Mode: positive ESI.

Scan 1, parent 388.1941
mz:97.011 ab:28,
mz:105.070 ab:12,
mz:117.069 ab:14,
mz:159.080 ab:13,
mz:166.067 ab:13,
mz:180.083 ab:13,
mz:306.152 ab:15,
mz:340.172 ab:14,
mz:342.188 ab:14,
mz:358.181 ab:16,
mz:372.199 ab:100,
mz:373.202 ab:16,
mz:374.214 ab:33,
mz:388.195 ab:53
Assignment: Losses from the precursor: CH2O2 to 342.188. Fragments with one fitting formula: 105.070 C8H9+. Retention 179 s.

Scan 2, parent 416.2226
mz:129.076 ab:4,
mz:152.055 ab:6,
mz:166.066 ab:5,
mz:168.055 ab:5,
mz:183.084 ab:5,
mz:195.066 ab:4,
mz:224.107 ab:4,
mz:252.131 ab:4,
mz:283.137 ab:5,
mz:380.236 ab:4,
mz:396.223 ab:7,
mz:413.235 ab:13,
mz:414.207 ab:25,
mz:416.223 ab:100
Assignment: No confident match or formula. Retention 180 s.

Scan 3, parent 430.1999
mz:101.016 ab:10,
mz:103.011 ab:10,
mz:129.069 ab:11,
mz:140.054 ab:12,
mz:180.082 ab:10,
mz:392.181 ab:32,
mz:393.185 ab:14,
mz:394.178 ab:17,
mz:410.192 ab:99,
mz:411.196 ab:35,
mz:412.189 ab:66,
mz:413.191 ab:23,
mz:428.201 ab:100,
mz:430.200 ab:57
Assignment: Losses from the precursor: H2O to 412.189, HF to 410.192, 2 H2O to 394.178. Fragments with one fitting formula: 129.069 C10H9+. Retention 180 s.

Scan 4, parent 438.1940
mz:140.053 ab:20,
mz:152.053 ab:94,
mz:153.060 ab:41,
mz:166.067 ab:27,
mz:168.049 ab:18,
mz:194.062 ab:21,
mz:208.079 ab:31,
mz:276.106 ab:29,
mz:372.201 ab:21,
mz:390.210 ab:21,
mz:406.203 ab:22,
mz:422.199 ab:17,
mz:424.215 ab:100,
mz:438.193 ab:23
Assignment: No confident match or formula. Retention 180 s.

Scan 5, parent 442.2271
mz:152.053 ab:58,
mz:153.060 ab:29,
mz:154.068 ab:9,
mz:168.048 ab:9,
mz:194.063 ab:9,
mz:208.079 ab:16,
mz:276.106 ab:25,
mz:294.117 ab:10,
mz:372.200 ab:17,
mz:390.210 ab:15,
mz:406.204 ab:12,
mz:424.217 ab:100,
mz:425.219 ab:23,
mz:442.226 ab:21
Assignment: Losses from the precursor: H2O to 424.217, 2 H2O to 406.204. Ranked ion formulas (unconfirmed): C22H36NO6S+ (score 0.48, explains 84%). Retention 181 s.

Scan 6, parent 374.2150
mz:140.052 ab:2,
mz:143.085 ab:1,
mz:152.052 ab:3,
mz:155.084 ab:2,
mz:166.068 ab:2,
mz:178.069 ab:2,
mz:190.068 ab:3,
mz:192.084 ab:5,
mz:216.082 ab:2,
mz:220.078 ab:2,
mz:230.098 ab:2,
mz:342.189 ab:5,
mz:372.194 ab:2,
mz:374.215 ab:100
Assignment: Losses from the precursor: CH4O to 342.189. Ranked ion formulas (unconfirmed): C22H32NO2S+ (score 0.28, explains 70%). Retention 181 s.

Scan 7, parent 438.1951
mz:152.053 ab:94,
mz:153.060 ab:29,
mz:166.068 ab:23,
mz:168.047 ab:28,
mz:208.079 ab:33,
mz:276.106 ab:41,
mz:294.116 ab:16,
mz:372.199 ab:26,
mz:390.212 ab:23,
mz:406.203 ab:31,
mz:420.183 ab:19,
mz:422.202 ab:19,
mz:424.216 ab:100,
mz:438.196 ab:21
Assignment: Losses from the precursor: H2O to 420.183. Retention 181 s.

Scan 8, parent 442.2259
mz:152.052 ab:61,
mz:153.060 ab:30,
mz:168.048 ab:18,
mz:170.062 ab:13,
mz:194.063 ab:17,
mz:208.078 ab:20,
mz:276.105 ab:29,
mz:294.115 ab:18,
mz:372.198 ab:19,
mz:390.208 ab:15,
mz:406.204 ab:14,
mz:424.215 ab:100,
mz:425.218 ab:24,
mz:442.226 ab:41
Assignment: Losses from the precursor: H2O to 424.215, 2 H2O to 406.204. Retention 182 s.

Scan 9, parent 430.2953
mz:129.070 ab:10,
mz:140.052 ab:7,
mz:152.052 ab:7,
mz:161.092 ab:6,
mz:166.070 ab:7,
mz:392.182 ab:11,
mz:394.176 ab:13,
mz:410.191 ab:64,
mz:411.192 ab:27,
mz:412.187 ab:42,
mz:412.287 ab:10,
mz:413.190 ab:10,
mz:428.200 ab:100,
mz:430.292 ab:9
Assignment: Ion formula probably C26H40NO4+. A better scan would help confirm this. Some main peaks are unassigned, so the spectrum may be mixed. Retention 182 s.

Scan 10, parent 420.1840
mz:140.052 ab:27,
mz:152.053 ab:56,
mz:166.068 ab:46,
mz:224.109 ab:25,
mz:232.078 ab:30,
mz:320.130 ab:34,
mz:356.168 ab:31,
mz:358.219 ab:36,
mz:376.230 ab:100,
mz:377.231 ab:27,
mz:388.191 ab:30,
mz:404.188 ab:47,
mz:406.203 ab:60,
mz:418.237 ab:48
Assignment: Losses from the precursor: CH2O2 + H2O to 356.168. Retention 184 s.

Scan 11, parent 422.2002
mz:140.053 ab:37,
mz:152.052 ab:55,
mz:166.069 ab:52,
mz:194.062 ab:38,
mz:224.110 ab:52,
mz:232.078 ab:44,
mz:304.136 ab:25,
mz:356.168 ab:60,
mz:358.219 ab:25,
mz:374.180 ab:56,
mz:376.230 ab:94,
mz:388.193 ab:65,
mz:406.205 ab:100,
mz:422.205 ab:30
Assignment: Peaks explained: 374.180 C21H28NO3S+, 356.168 C21H26NO2S+, 304.136 C17H22NO2S+, 232.078 C13H14NOS+, 224.110 C12H18NOS+, 194.062 C10H12NOS+. Ion formula probably C22H32NO5S+. Class: Macrolides and analogues. Retention 185 s.
Structure candidates for C22H31NO5S [M+H]+, most likely first: Latrunculin, CC1=CC(=O)OC2CC(CCC(C)C=CC=CCC1)OC(O)(C1CSC(=O)N1)C2: 0.24 | other: 0.76

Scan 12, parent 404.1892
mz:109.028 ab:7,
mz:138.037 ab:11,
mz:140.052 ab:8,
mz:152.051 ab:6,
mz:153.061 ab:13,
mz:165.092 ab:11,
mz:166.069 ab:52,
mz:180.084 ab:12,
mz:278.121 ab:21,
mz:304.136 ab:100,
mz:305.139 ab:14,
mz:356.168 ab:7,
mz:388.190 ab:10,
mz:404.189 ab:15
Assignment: Ion formula probably C22H30NO4S+. A better scan would help confirm this. Retention 186 s.

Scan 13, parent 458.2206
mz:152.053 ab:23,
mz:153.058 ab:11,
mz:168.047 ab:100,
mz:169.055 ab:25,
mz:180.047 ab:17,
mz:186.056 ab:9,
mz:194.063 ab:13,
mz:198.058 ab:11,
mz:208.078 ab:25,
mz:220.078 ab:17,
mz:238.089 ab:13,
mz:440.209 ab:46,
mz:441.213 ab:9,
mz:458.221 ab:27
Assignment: Losses from the precursor: H2O to 440.209. Ranked ion formulas (unconfirmed): C22H36NO7S+ (score 0.43, explains 89%). Retention 187 s.

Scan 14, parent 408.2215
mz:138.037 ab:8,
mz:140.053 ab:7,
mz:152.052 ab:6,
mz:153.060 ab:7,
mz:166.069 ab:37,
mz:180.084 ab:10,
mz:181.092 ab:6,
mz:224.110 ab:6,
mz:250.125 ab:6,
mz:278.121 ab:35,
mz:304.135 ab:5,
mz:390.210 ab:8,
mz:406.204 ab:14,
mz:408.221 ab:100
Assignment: Losses from the precursor: H2O to 390.210. Ion formula probably C22H34NO4S+. A better scan would help confirm this. Retention 188 s.

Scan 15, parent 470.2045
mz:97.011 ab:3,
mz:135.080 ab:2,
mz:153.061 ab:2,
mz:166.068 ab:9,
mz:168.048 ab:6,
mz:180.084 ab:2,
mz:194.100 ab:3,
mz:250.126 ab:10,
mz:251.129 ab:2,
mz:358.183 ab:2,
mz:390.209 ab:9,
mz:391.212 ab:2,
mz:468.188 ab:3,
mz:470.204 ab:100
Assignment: Ranked ion formulas (unconfirmed): C19H36NO10S+ (score 0.37, explains 100%). Retention 188 s.

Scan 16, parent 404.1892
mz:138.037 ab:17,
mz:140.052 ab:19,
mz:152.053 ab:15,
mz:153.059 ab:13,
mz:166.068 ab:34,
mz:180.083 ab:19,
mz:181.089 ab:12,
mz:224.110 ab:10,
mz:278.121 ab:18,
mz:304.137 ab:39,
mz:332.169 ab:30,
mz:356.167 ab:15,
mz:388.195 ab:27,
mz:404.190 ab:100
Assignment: Ion formula probably C22H30NO4S+. A better scan would help confirm this. Retention 189 s.

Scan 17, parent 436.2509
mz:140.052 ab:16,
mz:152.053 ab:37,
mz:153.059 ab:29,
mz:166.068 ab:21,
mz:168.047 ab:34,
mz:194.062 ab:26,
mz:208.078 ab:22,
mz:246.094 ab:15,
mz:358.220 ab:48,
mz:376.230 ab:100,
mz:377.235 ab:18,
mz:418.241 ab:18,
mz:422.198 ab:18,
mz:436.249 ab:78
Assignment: Losses from the precursor: H2O to 418.241, C2H4O2 to 376.230. Ranked ion formulas (unconfirmed): C24H38NO4S+ (score 0.69, explains 79%). The first would be C24H37NO4S as [M+H]+. Under C24H38NO4S+: assigned ions: 376.230 C22H34NO2S+, 358.220 C22H32NOS+. Retention 189 s.

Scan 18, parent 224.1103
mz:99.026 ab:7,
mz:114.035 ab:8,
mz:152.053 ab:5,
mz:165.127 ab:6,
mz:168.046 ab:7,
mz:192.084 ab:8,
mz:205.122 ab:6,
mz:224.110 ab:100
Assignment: Losses from the precursor: CH4O to 192.084. Fragments: 192.084 C11H14NS+, 165.127 C11H17O+, 99.026 C5H7S+. Ion formula probably C12H18NOS+. Retention 189 s.

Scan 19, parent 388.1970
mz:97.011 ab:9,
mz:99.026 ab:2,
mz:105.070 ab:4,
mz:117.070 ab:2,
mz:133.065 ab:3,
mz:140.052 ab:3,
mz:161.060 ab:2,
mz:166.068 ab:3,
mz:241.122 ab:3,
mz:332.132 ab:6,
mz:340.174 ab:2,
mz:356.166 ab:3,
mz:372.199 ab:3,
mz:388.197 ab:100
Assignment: Losses from the precursor: C4H8 to 332.132. Fragments with one fitting formula: 117.070 C9H9+, 105.070 C8H9+. Retention 190 s.

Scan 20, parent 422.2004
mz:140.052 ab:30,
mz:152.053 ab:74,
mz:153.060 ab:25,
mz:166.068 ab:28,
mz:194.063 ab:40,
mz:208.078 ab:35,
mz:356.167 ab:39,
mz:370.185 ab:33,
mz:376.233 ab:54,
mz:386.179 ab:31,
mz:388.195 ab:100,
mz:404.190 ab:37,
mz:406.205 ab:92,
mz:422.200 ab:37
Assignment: Losses from the precursor: H2O to 404.190, 2 H2O to 386.179. Ranked ion formulas (unconfirmed): C22H32NO5S+ (score 0.66, explains 90%). Under C22H32NO5S+: assigned ions: 404.190 C22H30NO4S+, 386.179 C22H28NO3S+, 356.167 C21H26NO2S+, 208.078 C11H14NOS+, 194.063 C10H12NOS+. Retention 190 s.

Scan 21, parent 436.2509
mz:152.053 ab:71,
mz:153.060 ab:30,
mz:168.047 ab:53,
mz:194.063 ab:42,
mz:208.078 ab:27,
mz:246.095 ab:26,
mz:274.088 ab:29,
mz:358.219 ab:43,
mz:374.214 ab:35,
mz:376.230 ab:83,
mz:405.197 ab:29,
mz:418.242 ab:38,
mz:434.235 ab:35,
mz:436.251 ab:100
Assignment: Losses from the precursor: H2O to 418.242, C2H4O2 to 376.230. Ranked ion formulas (unconfirmed): C24H38NO4S+ (score 0.74, explains 83%). The first would be C24H37NO4S as [M+H]+. Under C24H38NO4S+: fragment formulas: 376.230 C22H34NO2S+, 358.219 C22H32NOS+, 168.047 C8H10NOS+. Retention 190 s.

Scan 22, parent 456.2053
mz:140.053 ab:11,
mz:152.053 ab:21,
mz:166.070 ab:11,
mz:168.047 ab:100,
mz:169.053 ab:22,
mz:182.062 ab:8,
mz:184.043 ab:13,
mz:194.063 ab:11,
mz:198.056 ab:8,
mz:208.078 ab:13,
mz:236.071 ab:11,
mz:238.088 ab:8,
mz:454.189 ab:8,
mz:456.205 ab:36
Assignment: Ranked ion formulas (unconfirmed): C22H34NO7S+ (score 0.34, explains 92%). Retention 191 s.

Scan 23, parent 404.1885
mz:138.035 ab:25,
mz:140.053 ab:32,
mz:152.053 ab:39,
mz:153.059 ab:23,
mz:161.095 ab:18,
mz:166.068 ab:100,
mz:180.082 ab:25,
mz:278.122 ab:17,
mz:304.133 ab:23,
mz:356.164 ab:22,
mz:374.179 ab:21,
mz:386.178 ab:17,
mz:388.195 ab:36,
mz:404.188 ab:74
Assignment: Losses from the precursor: H2O to 386.178. Ion formula probably C22H30NO4S+. A better scan would help confirm this. Retention 194 s.

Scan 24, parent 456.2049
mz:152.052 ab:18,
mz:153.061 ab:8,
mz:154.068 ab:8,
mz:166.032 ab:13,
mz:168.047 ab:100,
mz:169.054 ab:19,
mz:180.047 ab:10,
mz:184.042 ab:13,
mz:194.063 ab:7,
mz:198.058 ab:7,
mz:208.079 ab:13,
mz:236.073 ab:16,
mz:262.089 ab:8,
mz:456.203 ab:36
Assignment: Ranked ion formulas (unconfirmed): C22H34NO7S+ (score 0.71, explains 100%). The first would be C22H33NO7S as [M+H]+. Under C22H34NO7S+: assigned ions: 169.054 C5H13O4S+, 168.047 C8H10NOS+. Retention 196 s.

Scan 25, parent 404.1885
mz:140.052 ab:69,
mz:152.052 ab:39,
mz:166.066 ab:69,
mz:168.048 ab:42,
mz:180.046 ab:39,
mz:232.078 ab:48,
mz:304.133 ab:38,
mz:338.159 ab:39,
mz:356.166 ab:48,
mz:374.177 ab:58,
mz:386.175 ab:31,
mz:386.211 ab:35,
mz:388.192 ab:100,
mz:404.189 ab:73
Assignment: Losses from the precursor: CH2O to 374.177. Ion formula probably C22H30NO4S+. A better scan would help confirm this. Retention 196 s.

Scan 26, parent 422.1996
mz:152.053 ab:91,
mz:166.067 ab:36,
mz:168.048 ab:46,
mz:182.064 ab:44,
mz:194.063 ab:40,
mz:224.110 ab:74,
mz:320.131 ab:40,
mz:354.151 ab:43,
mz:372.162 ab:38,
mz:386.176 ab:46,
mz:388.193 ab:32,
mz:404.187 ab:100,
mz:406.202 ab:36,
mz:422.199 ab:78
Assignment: Losses from the precursor: H2O to 404.187, 2 H2O to 386.176. Ranked ion formulas (unconfirmed): C22H32NO5S+ (score 0.83, explains 89%). Under C22H32NO5S+: fragments: 404.187 C22H30NO4S+, 386.176 C22H28NO3S+, 354.151 C21H24NO2S+, 224.110 C12H18NOS+, 182.064 C9H12NOS+, 168.048 C8H10NOS+. Retention 197 s.

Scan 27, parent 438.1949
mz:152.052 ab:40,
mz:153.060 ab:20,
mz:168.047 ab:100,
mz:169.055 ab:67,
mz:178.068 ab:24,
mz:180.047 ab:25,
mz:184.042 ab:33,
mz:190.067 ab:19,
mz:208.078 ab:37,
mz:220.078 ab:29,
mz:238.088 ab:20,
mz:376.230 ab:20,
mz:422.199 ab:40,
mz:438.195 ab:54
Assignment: Ranked ion formulas (unconfirmed): C22H32NO6S+ (score 0.39, explains 92%). Retention 198 s.

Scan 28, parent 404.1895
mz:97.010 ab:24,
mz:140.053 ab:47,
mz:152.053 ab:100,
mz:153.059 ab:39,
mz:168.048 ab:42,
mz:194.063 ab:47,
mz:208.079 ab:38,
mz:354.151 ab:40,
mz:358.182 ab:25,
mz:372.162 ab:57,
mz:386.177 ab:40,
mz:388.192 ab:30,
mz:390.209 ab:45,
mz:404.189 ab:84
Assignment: Losses from the precursor: H2O to 386.177, CH4O to 372.162, CH2O2 to 358.182. Assigned ions: 386.177 C22H28NO3S+, 372.162 C21H26NO3S+, 354.151 C21H24NO2S+, 208.079 C11H14NOS+, 194.063 C10H12NOS+, 168.048 C8H10NOS+. Ion formula probably C22H30NO4S+. Retention 201 s.

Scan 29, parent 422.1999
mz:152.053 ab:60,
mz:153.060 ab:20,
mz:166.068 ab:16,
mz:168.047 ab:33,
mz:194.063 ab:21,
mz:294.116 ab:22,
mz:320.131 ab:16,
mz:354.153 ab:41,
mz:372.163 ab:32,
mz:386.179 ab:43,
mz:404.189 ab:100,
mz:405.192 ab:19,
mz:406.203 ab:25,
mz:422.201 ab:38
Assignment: Losses from the precursor: H2O to 404.189, 2 H2O to 386.179. Ion formula probably C22H32NO5S+. Another ion of the same compound would help confirm this. Retention 201 s.

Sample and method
Organism: Cyanobacteria
Acquired on: maXis
Project: Cyanobacteria Plate 32 33 34
MassIVE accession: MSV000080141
